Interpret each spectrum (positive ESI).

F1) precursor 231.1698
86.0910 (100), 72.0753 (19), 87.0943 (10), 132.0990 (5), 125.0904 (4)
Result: Ion formula probably C11H23N2O3+. This scan alone may not settle the call. Much of the strong signal is not assigned to this ion. Elutes at 87 s.

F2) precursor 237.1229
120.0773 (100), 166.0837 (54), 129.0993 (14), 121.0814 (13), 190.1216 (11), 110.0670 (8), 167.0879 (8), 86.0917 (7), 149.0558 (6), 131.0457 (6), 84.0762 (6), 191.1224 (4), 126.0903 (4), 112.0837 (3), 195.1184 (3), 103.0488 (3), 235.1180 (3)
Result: [M+H]+ of C12H16N2O3; a weak lead is Ala-phe, CC(N)C(=O)NC(Cc1ccccc1)C(=O)O or something close to it. Likely class: Carboxylic acids and derivatives. Elutes at 89 s.
Assigned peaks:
  131.0457 C4H7N2O3+
Structure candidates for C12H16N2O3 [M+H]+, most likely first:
  Ala-phe, CC(N)C(=O)NC(Cc1ccccc1)C(=O)O 0.27
  beta-Ala-Phe, NCCC(=O)NC(Cc1ccccc1)C(=O)O 0.04
  other 0.69

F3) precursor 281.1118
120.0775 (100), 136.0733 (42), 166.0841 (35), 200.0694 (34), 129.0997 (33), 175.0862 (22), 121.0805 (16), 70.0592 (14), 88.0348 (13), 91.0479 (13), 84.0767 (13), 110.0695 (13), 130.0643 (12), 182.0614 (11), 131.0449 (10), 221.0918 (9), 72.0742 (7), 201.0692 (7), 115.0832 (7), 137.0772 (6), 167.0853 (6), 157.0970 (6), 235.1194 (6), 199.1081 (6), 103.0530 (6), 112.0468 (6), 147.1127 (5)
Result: [M+H]+ of C13H16N2O5; a weak lead is Asp-Phe, NC(CC(=O)O)C(=O)NC(Cc1ccccc1)C(=O)O or something close to it. Elutes at 89 s.
Assigned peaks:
  221.0918 C11H13N2O3+ (C2H4O2 lost)
  200.0694 C12H10NO2+ (CH7NO3 lost)
  199.1081 C9H15N2O3+ (C4H2O2 lost)
  175.0862 C10H11N2O+
  157.0970 C7H13N2O2+
  131.0449 C4H7N2O3+
  130.0643 C9H8N+

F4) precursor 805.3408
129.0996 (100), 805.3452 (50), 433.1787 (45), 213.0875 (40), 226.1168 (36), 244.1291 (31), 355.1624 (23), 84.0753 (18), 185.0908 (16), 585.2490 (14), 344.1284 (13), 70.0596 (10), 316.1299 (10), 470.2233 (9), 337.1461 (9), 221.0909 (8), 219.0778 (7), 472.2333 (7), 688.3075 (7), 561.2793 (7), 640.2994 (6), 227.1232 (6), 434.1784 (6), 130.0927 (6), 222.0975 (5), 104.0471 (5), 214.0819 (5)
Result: Ion formula probably C32H53N8O14S+. Elutes at 179 s.
Assigned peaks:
  805.3452 C32H53N8O14S+ precursor
  227.1232 C7H19N2O6+
  214.0819 C8H12N3O4+

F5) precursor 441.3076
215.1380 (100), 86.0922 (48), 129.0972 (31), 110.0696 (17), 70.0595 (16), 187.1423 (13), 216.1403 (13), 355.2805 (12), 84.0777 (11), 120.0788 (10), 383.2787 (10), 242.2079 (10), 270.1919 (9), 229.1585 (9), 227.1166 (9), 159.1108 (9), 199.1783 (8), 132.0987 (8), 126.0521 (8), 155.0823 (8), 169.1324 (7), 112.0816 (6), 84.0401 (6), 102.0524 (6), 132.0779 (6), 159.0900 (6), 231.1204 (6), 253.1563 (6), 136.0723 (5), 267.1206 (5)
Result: C22H41N4O5+; most likely C22H40N4O5 as [M+H]+. No structure assigned. Elutes at 234 s.

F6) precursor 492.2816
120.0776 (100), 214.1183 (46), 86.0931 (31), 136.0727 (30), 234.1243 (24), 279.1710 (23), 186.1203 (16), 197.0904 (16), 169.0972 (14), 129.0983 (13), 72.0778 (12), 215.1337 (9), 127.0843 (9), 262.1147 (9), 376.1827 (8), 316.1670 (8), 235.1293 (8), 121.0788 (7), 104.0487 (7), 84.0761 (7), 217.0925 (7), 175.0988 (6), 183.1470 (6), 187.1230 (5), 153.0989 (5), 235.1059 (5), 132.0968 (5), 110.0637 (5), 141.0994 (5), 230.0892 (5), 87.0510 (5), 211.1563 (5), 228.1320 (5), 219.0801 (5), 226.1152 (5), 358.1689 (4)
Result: Ion formula probably C24H38N5O6+. Elutes at 253 s.
Assigned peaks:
  279.1710 C15H23N2O3+
  262.1147 C8H16N5O5+
  234.1243 C12H16N3O2+
  230.0892 C7H12N5O4+
  226.1152 C5H16N5O5+
  219.0801 C16H11O+
  217.0925 C7H13N4O4+
  214.1183 C9H16N3O3+
  169.0972 C8H13N2O2+
  120.0776 C3H10N3O2+
  104.0487 C7H6N+

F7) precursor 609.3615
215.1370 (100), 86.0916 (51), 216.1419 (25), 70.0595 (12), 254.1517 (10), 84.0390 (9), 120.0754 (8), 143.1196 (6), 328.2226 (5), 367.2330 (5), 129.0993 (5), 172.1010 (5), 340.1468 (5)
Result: C29H49N6O8+; most likely C29H48N6O8 as [M+H]+. No structure assigned. This scan alone may not settle the call. Elutes at 287 s.
Assigned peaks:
  340.1468 C10H22N5O8+
  328.2226 C16H30N3O4+

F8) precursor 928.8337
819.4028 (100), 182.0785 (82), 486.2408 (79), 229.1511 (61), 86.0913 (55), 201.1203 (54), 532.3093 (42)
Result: Ion formula probably C59H110NO6+. Much of the strong signal is not assigned to this ion. Elutes at 329 s.

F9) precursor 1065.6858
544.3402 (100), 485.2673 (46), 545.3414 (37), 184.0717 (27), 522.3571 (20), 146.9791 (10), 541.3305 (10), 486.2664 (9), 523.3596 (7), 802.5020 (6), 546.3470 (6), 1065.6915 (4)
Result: Ion formula C52H104N2NaO14P2+; adduct and structure open. Much of the strong signal is not assigned to this ion. Elutes at 470 s.

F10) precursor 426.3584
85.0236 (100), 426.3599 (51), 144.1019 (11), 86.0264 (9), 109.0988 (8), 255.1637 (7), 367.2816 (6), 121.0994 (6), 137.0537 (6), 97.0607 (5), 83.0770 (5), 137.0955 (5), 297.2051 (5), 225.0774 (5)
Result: Ion formula C25H48NO4+; adduct and structure open. This scan alone may not settle the call. Much of the strong signal is not assigned to this ion. Elutes at 518 s.

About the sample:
Source: Homo sapiens
Mass spectrometer: maXis
Preparation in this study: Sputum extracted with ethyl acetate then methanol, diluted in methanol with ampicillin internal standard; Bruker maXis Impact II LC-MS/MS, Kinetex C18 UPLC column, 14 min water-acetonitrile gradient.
Sample: extract: ethyl acetate and methanol; material: sputum; method: Bruker maXis Impact II, C18 reversed-phase LC-MS/MS; clinical group: cystic fibrosis
Data set: Longitudinal CF Sputum Samples
